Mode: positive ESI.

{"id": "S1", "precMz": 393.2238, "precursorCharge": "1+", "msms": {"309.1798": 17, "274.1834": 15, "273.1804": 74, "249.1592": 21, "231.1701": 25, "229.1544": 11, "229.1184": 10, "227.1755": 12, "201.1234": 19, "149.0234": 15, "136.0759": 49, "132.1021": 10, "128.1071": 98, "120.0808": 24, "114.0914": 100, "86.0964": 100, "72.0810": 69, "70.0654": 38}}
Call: Ion C17H33N2O8+, likely [M+H]+ of C17H32N2O8; structure open. Class: Carboxylic acids and derivatives. Retention time: 135 s.
Peaks: m/z 70.0654 C4H8N+ | m/z 72.0810 C4H10N+ | m/z 86.0964 C5H12N+ | m/z 114.0914 C6H12NO+ | m/z 120.0808 C8H10N+ | m/z 128.1071 C7H14NO+ | m/z 132.1021 C6H14NO2+ | m/z 136.0759 C8H10NO+ | m/z 149.0234 C8H5O3+ | m/z 201.1234 C9H17N2O3+ | m/z 227.1755 C12H23N2O2+ | m/z 229.1184 C10H17N2O4+ | m/z 229.1544 C11H21N2O3+ | m/z 231.1701 C11H23N2O3+ | m/z 249.1592 C14H21N2O2+ | m/z 273.1804 C13H25N2O4+ | m/z 309.1798 C16H25N2O4+ (loss of CH8O4)

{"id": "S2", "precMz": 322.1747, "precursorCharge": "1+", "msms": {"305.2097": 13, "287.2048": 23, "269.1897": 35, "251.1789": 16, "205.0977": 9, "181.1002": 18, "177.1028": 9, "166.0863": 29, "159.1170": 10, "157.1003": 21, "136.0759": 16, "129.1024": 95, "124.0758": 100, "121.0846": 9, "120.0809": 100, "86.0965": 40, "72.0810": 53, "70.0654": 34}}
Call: Ion C16H24N3O4+, likely [M+H]+ of C16H23N3O4; structure open. This scan alone may not settle the call. Retention time: 133 s.
Peaks: m/z 70.0654 C4H8N+ | m/z 72.0810 C4H10N+ | m/z 86.0965 C5H12N+ | m/z 120.0809 C8H10N+ | m/z 124.0758 C7H10NO+ | m/z 129.1024 C6H13N2O+ | m/z 136.0759 C8H10NO+ | m/z 157.1003 C12H13+ | m/z 159.1170 C12H15+ | m/z 166.0863 C9H12NO2+ | m/z 177.1028 C10H13N2O+ | m/z 181.1002 C14H13+ | m/z 205.0977 C11H13N2O2+

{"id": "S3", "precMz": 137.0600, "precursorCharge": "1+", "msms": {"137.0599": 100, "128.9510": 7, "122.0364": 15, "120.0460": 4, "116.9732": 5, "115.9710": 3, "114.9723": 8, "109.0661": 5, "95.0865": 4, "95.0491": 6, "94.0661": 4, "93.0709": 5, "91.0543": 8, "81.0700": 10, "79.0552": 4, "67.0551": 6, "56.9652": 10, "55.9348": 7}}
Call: The ion is C8H9O2+. May be an in-source fragment. Retention time: 137 s.

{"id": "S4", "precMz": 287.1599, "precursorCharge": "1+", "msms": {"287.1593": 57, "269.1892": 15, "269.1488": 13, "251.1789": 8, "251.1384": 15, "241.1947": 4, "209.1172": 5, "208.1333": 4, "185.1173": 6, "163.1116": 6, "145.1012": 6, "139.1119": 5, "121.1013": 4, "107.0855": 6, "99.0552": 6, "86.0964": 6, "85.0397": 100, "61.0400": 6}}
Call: Tentative composition C13H23N2O5+. Retention time: 133 s.
Peaks: m/z 85.0397 C3H5N2O+ | m/z 86.0964 C5H12N+ | m/z 99.0552 C4H7N2O+ | m/z 107.0855 C8H11+ | m/z 121.1013 C9H13+ | m/z 139.1119 C9H15O+ | m/z 145.1012 C11H13+ | m/z 163.1116 C11H15O+ | m/z 185.1173 C10H17O3+ | m/z 208.1333 C12H18NO2+ (loss of CH5NO3) | m/z 209.1172 C12H17O3+ (loss of CH6N2O2) | m/z 251.1384 C13H19N2O3+ (loss of 2 H2O) | m/z 269.1488 C13H21N2O4+ (loss of H2O) | m/z 287.1593 C13H23N2O5+ precursor

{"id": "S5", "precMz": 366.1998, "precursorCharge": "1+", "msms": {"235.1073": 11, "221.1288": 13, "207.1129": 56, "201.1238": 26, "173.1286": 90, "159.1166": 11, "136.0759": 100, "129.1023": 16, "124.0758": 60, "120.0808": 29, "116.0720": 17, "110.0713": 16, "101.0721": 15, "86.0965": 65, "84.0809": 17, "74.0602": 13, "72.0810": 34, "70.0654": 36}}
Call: [M+H]+ of C18H27N3O5; a weak lead is Ala-Tyr-Ile, CCC(C)C(NC(=O)C(Cc1ccc(O)cc1)NC(=O)C(C)N)C(=O)O or something close to it. Retention time: 128 s.
Peaks: m/z 70.0654 C4H8N+ | m/z 72.0810 C4H10N+ | m/z 74.0602 C3H8NO+ | m/z 84.0809 C5H10N+ | m/z 86.0965 C5H12N+ | m/z 101.0721 C4H9N2O+ | m/z 110.0713 C5H8N3+ | m/z 120.0808 C8H10N+ | m/z 124.0758 C7H10NO+ | m/z 129.1023 C6H13N2O+ | m/z 136.0759 C8H10NO+ | m/z 159.1166 C12H15+ | m/z 173.1286 C8H17N2O2+ | m/z 201.1238 C9H17N2O3+ | m/z 207.1129 C11H15N2O2+ | m/z 221.1288 C12H17N2O2+ | m/z 235.1073 C12H15N2O3+

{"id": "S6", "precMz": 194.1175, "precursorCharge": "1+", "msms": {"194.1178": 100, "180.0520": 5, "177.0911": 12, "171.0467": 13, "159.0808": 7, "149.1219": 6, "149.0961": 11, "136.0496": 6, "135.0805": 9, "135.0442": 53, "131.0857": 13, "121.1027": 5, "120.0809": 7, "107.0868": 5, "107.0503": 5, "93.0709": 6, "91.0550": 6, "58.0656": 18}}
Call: Ion C11H16NO2+, likely [M+H]+ of C11H15NO2; structure open. Retention time: 131 s.
Peaks: m/z 58.0656 C3H8N+ | m/z 91.0550 C7H7+ | m/z 93.0709 C7H9+ | m/z 107.0503 C7H7O+ (loss of C4H9NO) | m/z 107.0868 C8H11+ (loss of C3H5NO2) | m/z 120.0809 C8H10N+ (loss of C3H6O2) | m/z 131.0857 C10H11+ (loss of CH5NO2) | m/z 135.0442 C8H7O2+ (loss of C3H9N) | m/z 135.0805 C9H11O+ (loss of C2H5NO) | m/z 149.0961 C10H13O+ (loss of CH3NO) | m/z 159.0808 C11H11O+ (loss of H2O + NH3) | m/z 177.0911 C11H13O2+ (loss of NH3) | m/z 194.1178 C11H16NO2+ precursor

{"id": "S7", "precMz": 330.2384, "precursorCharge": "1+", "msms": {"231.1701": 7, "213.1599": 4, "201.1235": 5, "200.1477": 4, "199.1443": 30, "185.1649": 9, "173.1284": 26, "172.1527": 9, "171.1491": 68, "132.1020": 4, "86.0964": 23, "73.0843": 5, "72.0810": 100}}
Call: Ion C16H32N3O4+, likely [M+H]+ of C16H31N3O4; structure open. Retention time: 130 s.
Possible structures for C16H31N3O4 [M+H]+ (probability): Val-Val-Leu, CC(C)CC(NC(=O)C(NC(=O)C(N)C(C)C)C(C)C)C(=O)O: 29% | Val-Val-Ile, CCC(C)C(NC(=O)C(NC(=O)C(N)C(C)C)C(C)C)C(=O)O: 18% | not listed: 53%
Peaks: m/z 72.0810 C4H10N+ | m/z 86.0964 C5H12N+ | m/z 132.1020 C6H14NO2+ | m/z 171.1491 C9H19N2O+ | m/z 173.1284 C8H17N2O2+ | m/z 185.1649 C10H21N2O+ | m/z 199.1443 C10H19N2O2+ | m/z 201.1235 C9H17N2O3+ | m/z 213.1599 C11H21N2O2+ | m/z 231.1701 C11H23N2O3+ (loss of C5H9NO)

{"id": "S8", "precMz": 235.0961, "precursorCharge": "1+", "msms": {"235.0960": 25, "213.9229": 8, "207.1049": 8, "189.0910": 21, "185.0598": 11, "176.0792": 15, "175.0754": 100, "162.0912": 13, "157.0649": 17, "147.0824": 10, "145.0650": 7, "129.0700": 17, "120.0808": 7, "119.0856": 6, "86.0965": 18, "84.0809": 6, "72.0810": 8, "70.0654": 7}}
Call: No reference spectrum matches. No formula scored well. Neutral losses: CH2O2 to 189.0910, C2H4O2 to 175.0754. Fragments with one fitting formula: 129.0700 C10H9+, 119.0856 C9H11+, 86.0965 C5H12N+, 84.0809 C5H10N+, 72.0810 C4H10N+, 70.0654 C4H8N+. Retention time: 127 s.

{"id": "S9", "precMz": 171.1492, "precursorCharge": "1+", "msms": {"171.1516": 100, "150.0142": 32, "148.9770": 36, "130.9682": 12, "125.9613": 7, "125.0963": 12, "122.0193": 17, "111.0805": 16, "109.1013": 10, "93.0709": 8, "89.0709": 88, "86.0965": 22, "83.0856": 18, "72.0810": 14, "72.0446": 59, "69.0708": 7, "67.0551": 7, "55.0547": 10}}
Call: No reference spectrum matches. No formula scored well. Fragments with one fitting formula: 109.1013 C8H13+, 89.0709 C3H9N2O+, 86.0965 C5H12N+, 83.0856 C6H11+, 72.0810 C4H10N+, 72.0446 C3H6NO+, 69.0708 C5H9+, 67.0551 C5H7+, 55.0547 C4H7+. Retention time: 131 s.

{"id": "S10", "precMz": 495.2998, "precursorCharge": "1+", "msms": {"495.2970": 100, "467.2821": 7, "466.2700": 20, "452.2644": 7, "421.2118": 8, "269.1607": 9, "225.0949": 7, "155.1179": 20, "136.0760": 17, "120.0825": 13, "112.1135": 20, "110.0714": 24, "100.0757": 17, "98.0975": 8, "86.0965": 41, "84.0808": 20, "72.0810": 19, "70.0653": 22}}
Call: Ion C28H39N4O4+, likely [M+H]+ of C28H38N4O4; structure open. Retention time: 133 s.
Possible structures for C28H38N4O4 [M+H]+ (probability): O=C1CC2NCCCNCCCCN(CCCN1)C(=O)CCc1ccc(O)c(c1)Oc1ccc2cc1 (in silico): 17% | not listed: 83%
Peaks: m/z 70.0653 C4H8N+ | m/z 72.0810 C4H10N+ | m/z 84.0808 C5H10N+ | m/z 86.0965 C5H12N+ | m/z 98.0975 C6H12N+ | m/z 100.0757 C5H10NO+ | m/z 110.0714 C5H8N3+ | m/z 136.0760 C8H10NO+ | m/z 155.1179 C8H15N2O+ | m/z 269.1607 C12H21N4O3+ | m/z 421.2118 C25H29N2O4+ (loss of C3H10N2) | m/z 466.2700 C27H36N3O4+ (loss of CH3N) | m/z 495.2970 C28H39N4O4+ precursor

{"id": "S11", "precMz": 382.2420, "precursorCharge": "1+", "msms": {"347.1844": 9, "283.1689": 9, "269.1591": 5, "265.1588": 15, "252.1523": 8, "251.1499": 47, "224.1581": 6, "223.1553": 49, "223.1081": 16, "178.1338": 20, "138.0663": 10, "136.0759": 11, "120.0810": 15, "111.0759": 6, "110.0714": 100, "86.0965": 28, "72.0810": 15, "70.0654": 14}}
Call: [M+H]+ of C18H31N5O4; a weak lead is CCC(C)C(NC(=O)C(Cc1cnc[nH]1)NC(=O)C(N)CC(C)C)C(=O)O or something close to it. Retention time: 128 s.
Peaks: m/z 70.0654 C4H8N+ | m/z 72.0810 C4H10N+ | m/z 86.0965 C5H12N+ | m/z 110.0714 C5H8N3+ | m/z 120.0810 C8H10N+ | m/z 136.0759 C8H10NO+ | m/z 138.0663 C6H8N3O+ | m/z 178.1338 C10H16N3+ | m/z 223.1081 C11H15N2O3+ | m/z 223.1553 C11H19N4O+ | m/z 251.1499 C12H19N4O2+ | m/z 269.1591 C12H21N4O3+

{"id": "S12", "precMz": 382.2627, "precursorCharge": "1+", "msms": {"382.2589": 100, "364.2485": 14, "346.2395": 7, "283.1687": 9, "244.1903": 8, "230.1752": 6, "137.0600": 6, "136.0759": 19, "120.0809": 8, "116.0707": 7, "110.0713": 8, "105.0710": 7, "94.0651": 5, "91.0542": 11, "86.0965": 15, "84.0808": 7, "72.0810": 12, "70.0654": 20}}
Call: Tentative composition C21H36NO5+. Retention time: 137 s.
Peaks: m/z 70.0654 C4H8N+ | m/z 72.0810 C4H10N+ | m/z 84.0808 C5H10N+ | m/z 86.0965 C5H12N+ | m/z 91.0542 C7H7+ | m/z 94.0651 C6H8N+ | m/z 105.0710 C8H9+ | m/z 116.0707 C5H10NO2+ | m/z 120.0809 C8H10N+ | m/z 136.0759 C8H10NO+ | m/z 137.0600 C8H9O2+ | m/z 230.1752 C12H24NO3+ | m/z 244.1903 C13H26NO3+ | m/z 283.1687 C19H23O2+ (loss of C2H13NO3) | m/z 346.2395 C21H32NO3+ (loss of 2 H2O) | m/z 364.2485 C21H34NO4+ (loss of H2O) | m/z 382.2589 C21H36NO5+ precursor

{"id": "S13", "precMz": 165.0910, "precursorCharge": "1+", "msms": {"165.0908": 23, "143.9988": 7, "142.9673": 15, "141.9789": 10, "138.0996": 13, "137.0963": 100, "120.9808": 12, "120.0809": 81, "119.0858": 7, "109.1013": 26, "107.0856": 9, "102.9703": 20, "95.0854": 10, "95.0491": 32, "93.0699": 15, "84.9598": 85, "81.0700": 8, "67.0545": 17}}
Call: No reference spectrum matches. No formula scored well. Neutral losses: CO to 137.0963. Fragments with one fitting formula: 120.0809 C8H10N+, 119.0858 C9H11+, 109.1013 C8H13+, 107.0856 C8H11+, 95.0854 C7H11+, 93.0699 C7H9+, 81.0700 C6H9+, 67.0545 C5H7+. Retention time: 131 s.

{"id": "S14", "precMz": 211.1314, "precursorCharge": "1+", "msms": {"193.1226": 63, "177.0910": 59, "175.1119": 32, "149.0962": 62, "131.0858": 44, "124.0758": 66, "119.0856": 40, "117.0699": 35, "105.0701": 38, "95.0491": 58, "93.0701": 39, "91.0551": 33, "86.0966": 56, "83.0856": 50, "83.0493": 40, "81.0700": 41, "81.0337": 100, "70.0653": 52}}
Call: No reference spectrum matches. No formula scored well. Fragments with one fitting formula: 119.0856 C9H11+, 105.0701 C8H9+, 93.0701 C7H9+, 86.0966 C5H12N+, 83.0856 C6H11+, 81.0700 C6H9+. Retention time: 134 s.

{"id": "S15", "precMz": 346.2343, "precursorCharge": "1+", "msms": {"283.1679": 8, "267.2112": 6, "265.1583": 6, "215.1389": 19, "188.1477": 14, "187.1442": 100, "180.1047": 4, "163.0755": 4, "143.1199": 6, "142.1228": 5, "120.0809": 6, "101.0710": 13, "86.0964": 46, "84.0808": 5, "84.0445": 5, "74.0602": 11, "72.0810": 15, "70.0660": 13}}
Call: [M+H]+ of C16H31N3O5; a weak lead is Thr-Leu-Ile, CCC(C)C(NC(=O)C(CC(C)C)NC(=O)C(N)C(C)O)C(=O)O or something close to it. Class: Polypeptides. Retention time: 128 s.
Possible structures for C16H31N3O5 [M+H]+ (probability): Thr-Ile-Ile, CCC(C)C(NC(=O)C(NC(=O)C(N)C(C)O)C(C)CC)C(=O)O: 18% | Thr-Leu-Ile, CCC(C)C(NC(=O)C(CC(C)C)NC(=O)C(N)C(C)O)C(=O)O: 5% | Thr-Ile-Leu, CCC(C)C(NC(=O)C(N)C(C)O)C(=O)NC(CC(C)C)C(=O)O: 4% | not listed: 73%
Peaks: m/z 70.0660 C4H8N+ | m/z 72.0810 C4H10N+ | m/z 74.0602 C3H8NO+ | m/z 84.0445 C4H6NO+ | m/z 84.0808 C5H10N+ | m/z 86.0964 C5H12N+ | m/z 101.0710 C4H9N2O+ | m/z 120.0809 C8H10N+ | m/z 142.1228 C8H16NO+ | m/z 163.0755 C10H11O2+ | m/z 187.1442 C9H19N2O2+ | m/z 215.1389 C10H19N2O3+

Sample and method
Species: Mus musculus
MS platform: Q-Exactive
Preparation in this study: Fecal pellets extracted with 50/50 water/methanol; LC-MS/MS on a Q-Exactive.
Treatment: intermittent hypoxia (IHH)
Genotype: LDLR knockout
Medium: high-fat diet
Cage: 2
Material: feces
Dose: 8 weeks
Latitude and longitude as deposited: 32.84 N, 117.26 W
Time: collection 7
Extract: 50/50 water/methanol
Setting: In chamber
Data set: Mouse Fecal Metabolites
Keywords: Mouse, Fecal, Feces
